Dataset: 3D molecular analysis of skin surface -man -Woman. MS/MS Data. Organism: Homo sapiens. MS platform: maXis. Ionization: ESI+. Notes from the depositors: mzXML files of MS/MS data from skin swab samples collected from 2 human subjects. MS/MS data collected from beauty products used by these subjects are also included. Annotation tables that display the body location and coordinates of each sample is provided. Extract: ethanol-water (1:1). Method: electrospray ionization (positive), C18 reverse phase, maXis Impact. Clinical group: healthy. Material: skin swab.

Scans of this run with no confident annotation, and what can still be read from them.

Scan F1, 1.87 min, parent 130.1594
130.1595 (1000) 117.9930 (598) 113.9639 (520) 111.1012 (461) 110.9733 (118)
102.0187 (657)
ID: Tentative composition C8H20N+. Some main peaks are unassigned, so the spectrum may be mixed.

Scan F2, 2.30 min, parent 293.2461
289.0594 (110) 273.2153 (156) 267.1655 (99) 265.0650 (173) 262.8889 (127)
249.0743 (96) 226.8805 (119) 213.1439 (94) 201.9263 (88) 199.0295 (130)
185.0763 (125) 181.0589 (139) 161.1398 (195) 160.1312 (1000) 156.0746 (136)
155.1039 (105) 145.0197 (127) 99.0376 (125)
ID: Tentative composition C14H33N2O4+. Some main peaks are unassigned, so the spectrum may be mixed.

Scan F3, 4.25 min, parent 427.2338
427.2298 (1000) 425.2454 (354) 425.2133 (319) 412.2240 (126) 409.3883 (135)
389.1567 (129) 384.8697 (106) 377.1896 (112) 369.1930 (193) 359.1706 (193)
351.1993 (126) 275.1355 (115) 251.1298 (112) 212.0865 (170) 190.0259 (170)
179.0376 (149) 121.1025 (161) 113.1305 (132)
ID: Tentative composition C20H36NaO8+. Another ion of the same compound would help confirm this.

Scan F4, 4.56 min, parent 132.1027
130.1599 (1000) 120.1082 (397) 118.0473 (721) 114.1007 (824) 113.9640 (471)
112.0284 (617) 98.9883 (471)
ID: Tentative composition C6H14NO2+. Some main peaks are unassigned, so the spectrum may be mixed.

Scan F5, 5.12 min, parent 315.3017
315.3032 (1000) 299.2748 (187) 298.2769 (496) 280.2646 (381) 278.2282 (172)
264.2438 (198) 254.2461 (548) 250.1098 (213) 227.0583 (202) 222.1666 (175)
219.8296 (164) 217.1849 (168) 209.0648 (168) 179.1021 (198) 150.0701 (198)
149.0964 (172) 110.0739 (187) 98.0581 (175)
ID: Tentative composition C18H39N2O2+. Another ion of the same compound would help confirm this. Some main peaks are unassigned, so the spectrum may be mixed.
